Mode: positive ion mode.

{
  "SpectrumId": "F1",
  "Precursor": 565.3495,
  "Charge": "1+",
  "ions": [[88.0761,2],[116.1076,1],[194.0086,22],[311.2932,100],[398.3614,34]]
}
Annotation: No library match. Formula candidates: C30H49N2O8+ 0.21. RT = 4722 s

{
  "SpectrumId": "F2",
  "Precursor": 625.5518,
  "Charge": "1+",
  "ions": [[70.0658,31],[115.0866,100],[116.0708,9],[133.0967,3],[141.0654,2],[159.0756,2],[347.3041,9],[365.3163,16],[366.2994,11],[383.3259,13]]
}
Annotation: C37H73N2O5+; most likely C37H72N2O5 as [M+H]+. No structure assigned. Class: Carboxylic acids and derivatives. Confidence 1.00. RT = 4722 s.
Fragment ions: 383.3259 C22H43N2O3+; 366.2994 C22H40NO3+; 365.3163 C22H41N2O2+; 116.0708 C5H10NO2+; 115.0866 C5H11N2O+; 70.0658 C4H8N+
Chance of each structure for C37H72N2O5 [M+H]+: Ornithine-containing lipid, CC(C)CCCCCCCCCCCC(=O)OC(CCCCCCCCCCCC(C)C)CC(=O)NC(CCCN)C(=O)O: 0.19; CCCCCCCCCCCCCCC(CC(=O)NC(CCCN)C(=O)O)OC(=O)CCCCCCCCCCCC(C)C (in silico): 0.05; something else: 0.76

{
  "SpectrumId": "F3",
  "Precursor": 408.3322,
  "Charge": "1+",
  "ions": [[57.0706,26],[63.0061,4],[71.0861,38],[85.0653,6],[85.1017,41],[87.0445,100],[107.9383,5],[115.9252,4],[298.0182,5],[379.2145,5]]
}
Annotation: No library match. Formula candidates: C21H46NO6+ 0.78. Assuming C21H46NO6+: main product ions: 87.0445 C4H7O2+, 85.1017 C6H13+, 85.0653 C5H9O+, 71.0861 C5H11+, 57.0706 C4H9+. RT = 4723 s

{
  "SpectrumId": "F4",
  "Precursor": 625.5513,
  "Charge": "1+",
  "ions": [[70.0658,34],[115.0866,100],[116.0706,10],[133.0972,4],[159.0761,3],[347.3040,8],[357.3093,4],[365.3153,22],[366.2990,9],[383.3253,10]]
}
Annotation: C37H73N2O5+; most likely C37H72N2O5 as [M+H]+. No structure assigned. Class: Carboxylic acids and derivatives. Confidence 1.00. RT = 4724 s.
Fragment ions: 383.3253 C22H43N2O3+; 366.2990 C22H40NO3+; 365.3153 C22H41N2O2+; 357.3093 C20H41N2O3+; 133.0972 C5H13N2O2+; 116.0706 C5H10NO2+; 115.0866 C5H11N2O+; 70.0658 C4H8N+
Chance of each structure for C37H72N2O5 [M+H]+: Ornithine-containing lipid, CC(C)CCCCCCCCCCCC(=O)OC(CCCCCCCCCCCC(C)C)CC(=O)NC(CCCN)C(=O)O: 0.19; CCCCCCCCCCCCCCC(CC(=O)NC(CCCN)C(=O)O)OC(=O)CCCCCCCCCCCC(C)C (in silico): 0.05; something else: 0.76

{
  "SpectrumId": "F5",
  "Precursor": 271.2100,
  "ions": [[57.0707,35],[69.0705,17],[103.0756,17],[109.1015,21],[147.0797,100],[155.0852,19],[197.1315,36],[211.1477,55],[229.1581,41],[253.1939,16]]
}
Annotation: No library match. Formula: undetermined. Low-mass fragments fit 109.1015 C8H13+, 69.0705 C5H9+, 57.0707 C4H9+. RT = 4724 s

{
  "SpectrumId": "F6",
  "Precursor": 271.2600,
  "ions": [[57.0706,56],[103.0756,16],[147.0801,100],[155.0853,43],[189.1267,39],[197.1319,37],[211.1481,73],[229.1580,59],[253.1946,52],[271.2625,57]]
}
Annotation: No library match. Formula: undetermined. Low-mass fragments fit 57.0706 C4H9+. RT = 4724 s

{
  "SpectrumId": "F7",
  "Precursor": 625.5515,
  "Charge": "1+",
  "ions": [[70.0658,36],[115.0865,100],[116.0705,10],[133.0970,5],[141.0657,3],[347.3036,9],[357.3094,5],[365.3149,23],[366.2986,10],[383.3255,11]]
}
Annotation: C37H73N2O5+; most likely C37H72N2O5 as [M+H]+. No structure assigned. Class: Carboxylic acids and derivatives. Confidence 1.00. RT = 4725 s.
Fragment ions: 383.3255 C22H43N2O3+; 366.2986 C22H40NO3+; 365.3149 C22H41N2O2+; 357.3094 C20H41N2O3+; 133.0970 C5H13N2O2+; 116.0705 C5H10NO2+; 115.0865 C5H11N2O+; 70.0658 C4H8N+
Chance of each structure for C37H72N2O5 [M+H]+: Ornithine-containing lipid, CC(C)CCCCCCCCCCCC(=O)OC(CCCCCCCCCCCC(C)C)CC(=O)NC(CCCN)C(=O)O: 0.19; CCCCCCCCCCCCCCC(CC(=O)NC(CCCN)C(=O)O)OC(=O)CCCCCCCCCCCC(C)C (in silico): 0.05; something else: 0.76

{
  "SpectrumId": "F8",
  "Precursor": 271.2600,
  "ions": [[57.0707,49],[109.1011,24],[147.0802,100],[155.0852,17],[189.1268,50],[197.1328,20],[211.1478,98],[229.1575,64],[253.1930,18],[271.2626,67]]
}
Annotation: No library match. Formula: undetermined. Low-mass fragments fit 57.0707 C4H9+. RT = 4725 s

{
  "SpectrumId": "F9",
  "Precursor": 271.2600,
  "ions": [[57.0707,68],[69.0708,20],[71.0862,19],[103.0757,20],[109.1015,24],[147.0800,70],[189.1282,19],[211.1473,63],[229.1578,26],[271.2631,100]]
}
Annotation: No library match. Formula: undetermined. Low-mass fragments fit 71.0862 C5H11+. RT = 4727 s

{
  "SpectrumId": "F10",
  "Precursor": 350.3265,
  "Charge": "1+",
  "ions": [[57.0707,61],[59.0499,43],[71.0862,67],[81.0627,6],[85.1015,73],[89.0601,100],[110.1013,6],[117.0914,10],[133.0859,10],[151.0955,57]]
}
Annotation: [M+NH4]+ of C19H40O4; a weak lead is 2-[2-(2-tridecoxyethoxy)ethoxy]ethanol, CCCCCCCCCCCCCOCCOCCOCCO or something close to it. Class: Organooxygen compounds. Confidence 0.56. RT = 4727 s.
Fragment ions: 151.0955 C6H15O4+ (loss of C13H29N); 117.0914 C6H13O2+; 85.1015 C6H13+; 71.0862 C5H11+; 59.0499 C3H7O+; 57.0707 C4H9+
Chance of each structure for C19H40O4 [M+NH4]+: 2-[2-(2-tridecoxyethoxy)ethoxy]ethanol, CCCCCCCCCCCCCOCCOCCOCCO: 0.56; 2-[2-[2-(11-methyldodecoxy)ethoxy]ethoxy]ethanol, CC(C)CCCCCCCCCCOCCOCCOCCO: 0.07; something else: 0.37

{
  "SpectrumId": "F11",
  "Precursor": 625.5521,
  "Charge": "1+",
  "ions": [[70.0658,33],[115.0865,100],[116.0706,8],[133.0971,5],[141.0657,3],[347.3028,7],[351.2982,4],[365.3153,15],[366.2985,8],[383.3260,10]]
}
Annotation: C37H73N2O5+; most likely C37H72N2O5 as [M+H]+. No structure assigned. Class: Carboxylic acids and derivatives. Confidence 1.00. RT = 4728 s.
Fragment ions: 383.3260 C22H43N2O3+; 366.2985 C22H40NO3+; 365.3153 C22H41N2O2+; 351.2982 C21H39N2O2+; 133.0971 C5H13N2O2+; 116.0706 C5H10NO2+; 115.0865 C5H11N2O+; 70.0658 C4H8N+
Chance of each structure for C37H72N2O5 [M+H]+: Ornithine-containing lipid, CC(C)CCCCCCCCCCCC(=O)OC(CCCCCCCCCCCC(C)C)CC(=O)NC(CCCN)C(=O)O: 0.19; CCCCCCCCCCCCCCC(CC(=O)NC(CCCN)C(=O)O)OC(=O)CCCCCCCCCCCC(C)C (in silico): 0.05; something else: 0.76

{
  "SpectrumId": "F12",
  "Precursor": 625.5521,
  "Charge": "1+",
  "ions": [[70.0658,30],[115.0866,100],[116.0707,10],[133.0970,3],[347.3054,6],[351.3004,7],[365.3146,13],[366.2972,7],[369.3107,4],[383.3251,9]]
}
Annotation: C37H73N2O5+; most likely C37H72N2O5 as [M+H]+. No structure assigned. Class: Carboxylic acids and derivatives. Confidence 1.00. RT = 4729 s.
Fragment ions: 383.3251 C22H43N2O3+; 365.3146 C22H41N2O2+; 351.3004 C21H39N2O2+; 116.0707 C5H10NO2+; 115.0866 C5H11N2O+; 70.0658 C4H8N+
Chance of each structure for C37H72N2O5 [M+H]+: Ornithine-containing lipid, CC(C)CCCCCCCCCCCC(=O)OC(CCCCCCCCCCCC(C)C)CC(=O)NC(CCCN)C(=O)O: 0.19; CCCCCCCCCCCCCCC(CC(=O)NC(CCCN)C(=O)O)OC(=O)CCCCCCCCCCCC(C)C (in silico): 0.05; something else: 0.76

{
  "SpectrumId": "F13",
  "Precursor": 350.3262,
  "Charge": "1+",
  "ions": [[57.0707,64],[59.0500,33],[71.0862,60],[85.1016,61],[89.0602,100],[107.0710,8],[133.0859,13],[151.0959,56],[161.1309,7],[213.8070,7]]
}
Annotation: [M+NH4]+ of C19H40O4; a weak lead is 2-[2-(2-tridecoxyethoxy)ethoxy]ethanol, CCCCCCCCCCCCCOCCOCCOCCO or something close to it. Class: Organooxygen compounds. Confidence 0.56. RT = 4730 s.
Fragment ions: 151.0959 C6H15O4+ (loss of C13H29N); 107.0710 C4H11O3+; 85.1016 C6H13+; 71.0862 C5H11+; 59.0500 C3H7O+; 57.0707 C4H9+
Chance of each structure for C19H40O4 [M+NH4]+: 2-[2-(2-tridecoxyethoxy)ethoxy]ethanol, CCCCCCCCCCCCCOCCOCCOCCO: 0.56; 2-[2-[2-(11-methyldodecoxy)ethoxy]ethoxy]ethanol, CC(C)CCCCCCCCCCOCCOCCOCCO: 0.07; something else: 0.37

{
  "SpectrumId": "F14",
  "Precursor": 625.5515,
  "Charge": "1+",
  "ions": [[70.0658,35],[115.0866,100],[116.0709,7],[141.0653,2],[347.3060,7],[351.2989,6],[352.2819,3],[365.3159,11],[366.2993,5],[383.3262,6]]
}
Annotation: C37H73N2O5+; most likely C37H72N2O5 as [M+H]+. No structure assigned. Class: Carboxylic acids and derivatives. Confidence 1.00. RT = 4731 s.
Fragment ions: 383.3262 C22H43N2O3+; 366.2993 C22H40NO3+; 365.3159 C22H41N2O2+; 351.2989 C21H39N2O2+; 116.0709 C5H10NO2+; 115.0866 C5H11N2O+; 70.0658 C4H8N+
Chance of each structure for C37H72N2O5 [M+H]+: Ornithine-containing lipid, CC(C)CCCCCCCCCCCC(=O)OC(CCCCCCCCCCCC(C)C)CC(=O)NC(CCCN)C(=O)O: 0.19; CCCCCCCCCCCCCCC(CC(=O)NC(CCCN)C(=O)O)OC(=O)CCCCCCCCCCCC(C)C (in silico): 0.05; something else: 0.76

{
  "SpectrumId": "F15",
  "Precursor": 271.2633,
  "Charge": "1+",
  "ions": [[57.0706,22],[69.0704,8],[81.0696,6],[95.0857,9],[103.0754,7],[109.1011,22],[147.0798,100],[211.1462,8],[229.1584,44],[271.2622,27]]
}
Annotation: C17H35O2+; most likely C17H34O2 as [M+H]+. No structure assigned. RT = 4732 s

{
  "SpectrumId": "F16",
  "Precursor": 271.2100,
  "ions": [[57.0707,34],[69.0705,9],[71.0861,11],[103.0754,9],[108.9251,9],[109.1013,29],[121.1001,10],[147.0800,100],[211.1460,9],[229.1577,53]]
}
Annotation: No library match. Formula: undetermined. Low-mass fragments fit 109.1013 C8H13+, 71.0861 C5H11+, 69.0705 C5H9+, 57.0707 C4H9+. RT = 4732 s

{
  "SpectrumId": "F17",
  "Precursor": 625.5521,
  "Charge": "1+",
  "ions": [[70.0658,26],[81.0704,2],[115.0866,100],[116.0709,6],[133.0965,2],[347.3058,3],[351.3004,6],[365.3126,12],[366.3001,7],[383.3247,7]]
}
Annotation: C37H73N2O5+; most likely C37H72N2O5 as [M+H]+. No structure assigned. Class: Carboxylic acids and derivatives. Confidence 1.00. RT = 4733 s.
Fragment ions: 383.3247 C22H43N2O3+; 366.3001 C22H40NO3+; 351.3004 C21H39N2O2+; 116.0709 C5H10NO2+; 115.0866 C5H11N2O+; 70.0658 C4H8N+
Chance of each structure for C37H72N2O5 [M+H]+: Ornithine-containing lipid, CC(C)CCCCCCCCCCCC(=O)OC(CCCCCCCCCCCC(C)C)CC(=O)NC(CCCN)C(=O)O: 0.19; CCCCCCCCCCCCCCC(CC(=O)NC(CCCN)C(=O)O)OC(=O)CCCCCCCCCCCC(C)C (in silico): 0.05; something else: 0.76

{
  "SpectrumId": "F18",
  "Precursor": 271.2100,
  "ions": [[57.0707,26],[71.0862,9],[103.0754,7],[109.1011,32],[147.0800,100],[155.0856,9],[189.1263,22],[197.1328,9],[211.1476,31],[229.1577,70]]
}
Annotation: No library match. Formula: undetermined. Low-mass fragments fit 109.1011 C8H13+, 71.0862 C5H11+, 57.0707 C4H9+. RT = 4733 s

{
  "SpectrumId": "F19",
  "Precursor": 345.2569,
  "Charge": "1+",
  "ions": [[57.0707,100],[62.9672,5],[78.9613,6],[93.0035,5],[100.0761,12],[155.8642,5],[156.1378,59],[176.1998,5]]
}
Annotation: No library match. Formula: undetermined. Low-mass fragments fit 100.0761 C5H10NO+, 57.0707 C4H9+. RT = 4733 s

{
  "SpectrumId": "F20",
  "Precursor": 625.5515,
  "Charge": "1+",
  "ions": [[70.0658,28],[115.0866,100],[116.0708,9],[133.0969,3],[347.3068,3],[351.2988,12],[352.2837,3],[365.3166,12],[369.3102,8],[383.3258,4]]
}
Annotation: C37H73N2O5+; most likely C37H72N2O5 as [M+H]+. No structure assigned. Class: Carboxylic acids and derivatives. Confidence 0.98. RT = 4734 s.
Fragment ions: 369.3102 C21H41N2O3+; 365.3166 C22H41N2O2+; 351.2988 C21H39N2O2+; 116.0708 C5H10NO2+; 115.0866 C5H11N2O+; 70.0658 C4H8N+
Chance of each structure for C37H72N2O5 [M+H]+: Ornithine-containing lipid, CC(C)CCCCCCCCCCCC(=O)OC(CCCCCCCCCCCC(C)C)CC(=O)NC(CCCN)C(=O)O: 0.19; CCCCCCCCCCCCCCC(CC(=O)NC(CCCN)C(=O)O)OC(=O)CCCCCCCCCCCC(C)C (in silico): 0.05; something else: 0.76

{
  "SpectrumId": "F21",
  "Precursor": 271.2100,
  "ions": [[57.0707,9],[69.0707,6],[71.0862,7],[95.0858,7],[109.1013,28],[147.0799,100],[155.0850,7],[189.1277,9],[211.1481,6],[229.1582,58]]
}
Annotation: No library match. Formula: undetermined. Low-mass fragments fit 109.1013 C8H13+, 95.0858 C7H11+, 71.0862 C5H11+, 69.0707 C5H9+. RT = 4734 s

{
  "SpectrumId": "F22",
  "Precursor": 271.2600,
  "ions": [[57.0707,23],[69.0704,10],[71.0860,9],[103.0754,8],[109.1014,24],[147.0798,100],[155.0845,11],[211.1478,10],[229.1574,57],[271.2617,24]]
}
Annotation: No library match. Formula: undetermined. Low-mass fragments fit 71.0860 C5H11+, 69.0704 C5H9+. RT = 4735 s

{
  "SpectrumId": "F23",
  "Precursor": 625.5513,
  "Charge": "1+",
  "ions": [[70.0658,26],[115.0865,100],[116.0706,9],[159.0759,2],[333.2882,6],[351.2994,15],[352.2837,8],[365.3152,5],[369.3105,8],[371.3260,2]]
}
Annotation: [M+H]+ of C37H72N2O5; a weak lead is CCCCCCCCCCCCCCCC(=O)OC(CCCCCCCCCCCCC)CC(=O)NC(CCCN)C(=O)O or something close to it. Class: Carboxylic acids and derivatives. Confidence 0.52. RT = 4736 s.
Fragment ions: 369.3105 C21H41N2O3+; 365.3152 C22H41N2O2+; 352.2837 C21H38NO3+; 351.2994 C21H39N2O2+; 333.2882 C21H37N2O+; 116.0706 C5H10NO2+; 115.0865 C5H11N2O+; 70.0658 C4H8N+
Chance of each structure for C37H72N2O5 [M+H]+: CCCCCCCCCCCCCCCC(=O)OC(CCCCCCCCCCCCC)CC(=O)NC(CCCN)C(=O)O: 0.42; CCCCCCCCCCCCCCCC(=O)OC(CCCCCCCC)CCCCCCC(=O)NC(CCCN)C(=O)O: 0.04; something else: 0.54

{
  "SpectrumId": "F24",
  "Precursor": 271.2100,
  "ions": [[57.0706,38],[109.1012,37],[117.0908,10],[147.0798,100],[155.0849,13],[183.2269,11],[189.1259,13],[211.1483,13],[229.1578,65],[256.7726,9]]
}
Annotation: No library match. Formula: undetermined. Low-mass fragments fit 109.1012 C8H13+, 57.0706 C4H9+. RT = 4736 s

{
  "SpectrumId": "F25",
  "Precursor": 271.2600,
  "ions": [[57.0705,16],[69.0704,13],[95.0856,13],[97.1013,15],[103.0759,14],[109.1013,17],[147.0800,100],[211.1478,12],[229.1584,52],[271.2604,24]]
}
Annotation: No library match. Formula: undetermined. Low-mass fragments fit 69.0704 C5H9+, 57.0705 C4H9+. RT = 4736 s

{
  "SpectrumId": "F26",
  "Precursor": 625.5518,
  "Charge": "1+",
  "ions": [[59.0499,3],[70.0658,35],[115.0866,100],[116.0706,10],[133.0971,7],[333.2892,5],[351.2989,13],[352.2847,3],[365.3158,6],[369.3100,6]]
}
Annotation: [M+H]+ of C37H72N2O5; a weak lead is CCCCCCCCCCCCCCCC(=O)OC(CCCCCCCCCCCCC)CC(=O)NC(CCCN)C(=O)O or something close to it. Class: Carboxylic acids and derivatives. Confidence 0.52. RT = 4737 s.
Fragment ions: 369.3100 C21H41N2O3+; 365.3158 C22H41N2O2+; 351.2989 C21H39N2O2+; 333.2892 C21H37N2O+; 133.0971 C5H13N2O2+; 116.0706 C5H10NO2+; 115.0866 C5H11N2O+; 70.0658 C4H8N+
Chance of each structure for C37H72N2O5 [M+H]+: CCCCCCCCCCCCCCCC(=O)OC(CCCCCCCCCCCCC)CC(=O)NC(CCCN)C(=O)O: 0.42; CCCCCCCCCCCCCCCC(=O)OC(CCCCCCCC)CCCCCCC(=O)NC(CCCN)C(=O)O: 0.04; something else: 0.54

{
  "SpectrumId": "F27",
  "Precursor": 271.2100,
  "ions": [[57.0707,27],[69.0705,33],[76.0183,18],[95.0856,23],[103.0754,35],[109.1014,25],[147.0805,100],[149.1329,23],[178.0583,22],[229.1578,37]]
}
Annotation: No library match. Formula: undetermined. Low-mass fragments fit 109.1014 C8H13+, 95.0856 C7H11+, 69.0705 C5H9+, 57.0707 C4H9+. RT = 4737 s

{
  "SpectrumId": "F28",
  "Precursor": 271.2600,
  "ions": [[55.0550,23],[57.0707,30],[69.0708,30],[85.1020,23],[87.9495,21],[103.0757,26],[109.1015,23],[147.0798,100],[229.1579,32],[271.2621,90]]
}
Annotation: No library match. Formula: undetermined. Low-mass fragments fit 57.0707 C4H9+, 55.0550 C4H7+. RT = 4738 s

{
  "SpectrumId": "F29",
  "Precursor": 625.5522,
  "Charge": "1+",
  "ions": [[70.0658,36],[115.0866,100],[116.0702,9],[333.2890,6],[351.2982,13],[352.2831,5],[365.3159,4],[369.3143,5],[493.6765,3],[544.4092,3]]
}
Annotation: [M+H]+ of C37H72N2O5; a weak lead is CCCCCCCCCCCCCCCC(=O)OC(CCCCCCCCCCCCC)CC(=O)NC(CCCN)C(=O)O or something close to it. Class: Carboxylic acids and derivatives. Confidence 0.52. RT = 4739 s.
Fragment ions: 365.3159 C22H41N2O2+; 352.2831 C21H38NO3+; 351.2982 C21H39N2O2+; 333.2890 C21H37N2O+; 116.0702 C5H10NO2+; 115.0866 C5H11N2O+; 70.0658 C4H8N+
Chance of each structure for C37H72N2O5 [M+H]+: CCCCCCCCCCCCCCCC(=O)OC(CCCCCCCCCCCCC)CC(=O)NC(CCCN)C(=O)O: 0.42; CCCCCCCCCCCCCCCC(=O)OC(CCCCCCCC)CCCCCCC(=O)NC(CCCN)C(=O)O: 0.04; something else: 0.54

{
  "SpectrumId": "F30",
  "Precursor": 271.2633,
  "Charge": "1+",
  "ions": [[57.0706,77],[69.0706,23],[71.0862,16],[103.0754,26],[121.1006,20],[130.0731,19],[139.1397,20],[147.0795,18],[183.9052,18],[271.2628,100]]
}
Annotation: [M+H]+ of C17H34O2; a weak lead is Methyl hexadecanoate, CCCCCCCCCCCCCCCC(=O)OC or something close to it. Class: Fatty Acyls. Confidence 0.52. RT = 4739 s.
Fragment ions: 271.2628 C17H35O2+ precursor; 121.1006 C9H13+ (loss of C8H22O2); 103.0754 C5H11O2+ (loss of C12H24); 71.0862 C5H11+; 69.0706 C5H9+; 57.0706 C4H9+
Chance of each structure for C17H34O2 [M+H]+: Methyl hexadecanoate, CCCCCCCCCCCCCCCC(=O)OC: 0.52; something else: 0.48

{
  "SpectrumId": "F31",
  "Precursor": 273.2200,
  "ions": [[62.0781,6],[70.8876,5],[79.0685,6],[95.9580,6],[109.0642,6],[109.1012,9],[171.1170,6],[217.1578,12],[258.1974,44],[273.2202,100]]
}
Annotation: Best ion formula, uncertain: C19H29O+. A better scan would help confirm this. Confidence 0.75. RT = 4739 s.
Fragment ions: 273.2202 C19H29O+ precursor; 258.1974 C18H26O+•; 217.1578 C15H21O+ (loss of C4H8); 171.1170 C13H15+ (loss of C6H14O); 109.1012 C8H13+ (loss of C11H16O); 109.0642 C7H9O+ (loss of C12H20)

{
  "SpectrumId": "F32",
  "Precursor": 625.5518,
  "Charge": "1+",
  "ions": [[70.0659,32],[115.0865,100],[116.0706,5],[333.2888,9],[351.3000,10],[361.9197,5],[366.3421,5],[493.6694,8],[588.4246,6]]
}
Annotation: [M+H]+ of C37H72N2O5; a weak lead is CCCCCCCCCCCCCCCC(=O)OC(CCCCCCCCCCCCC)CC(=O)NC(CCCN)C(=O)O or something close to it. Class: Carboxylic acids and derivatives. Confidence 0.52. RT = 4744 s.
Fragment ions: 351.3000 C21H39N2O2+; 333.2888 C21H37N2O+; 116.0706 C5H10NO2+; 115.0865 C5H11N2O+; 70.0659 C4H8N+
Chance of each structure for C37H72N2O5 [M+H]+: CCCCCCCCCCCCCCCC(=O)OC(CCCCCCCCCCCCC)CC(=O)NC(CCCN)C(=O)O: 0.42; CCCCCCCCCCCCCCCC(=O)OC(CCCCCCCC)CCCCCCC(=O)NC(CCCN)C(=O)O: 0.04; something else: 0.54

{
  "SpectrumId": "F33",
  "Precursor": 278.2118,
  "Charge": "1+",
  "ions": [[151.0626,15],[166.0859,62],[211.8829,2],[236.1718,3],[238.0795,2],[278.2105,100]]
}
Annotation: Tentatively 2-Ethylhexyl 4-(dimethylamino)benzoate, CCCCC(CC)COC(=O)c1ccc(N(C)C)cc1 (C17H27NO2, [M+H]+). Class: Benzene and substituted derivatives. Confidence 0.60. RT = 4749 s.
Fragment ions: 278.2105 C17H28NO2+ precursor; 166.0859 C9H12NO2+ (loss of C8H16); 151.0626 C8H9NO2+•
Chance of each structure for C17H27NO2 [M+H]+: 2-Ethylhexyl 4-(dimethylamino)benzoate, CCCCC(CC)COC(=O)c1ccc(N(C)C)cc1: 0.60; Terbucarb, CNC(=O)Oc1c(C(C)(C)C)cc(C)cc1C(C)(C)C: 0.22; octyl 4-(dimethylamino)benzoate, CCCCCCCCOC(=O)c1ccc(N(C)C)cc1: 0.04; something else: 0.14

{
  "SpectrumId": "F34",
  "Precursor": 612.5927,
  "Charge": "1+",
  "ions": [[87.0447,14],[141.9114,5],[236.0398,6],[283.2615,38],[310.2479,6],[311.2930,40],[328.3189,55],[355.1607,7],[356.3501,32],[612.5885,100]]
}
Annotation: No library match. Formula candidates: C38H78NO4+ 0.86. Assuming C38H78NO4+: fragment formulas: 356.3501 C22H46NO2+, 328.3189 C20H42NO2+, 311.2930 C20H39O2+, 283.2615 C18H35O2+, 87.0447 C4H7O2+. RT = 4750 s

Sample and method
Organism: Streptomyces coelicolor
Mass spectrometer: Diones UltiMate 3000
Preparation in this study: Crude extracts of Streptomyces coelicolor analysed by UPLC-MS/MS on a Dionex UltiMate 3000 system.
Project: Streptomyces data August 2019
Tags: Streptomyces
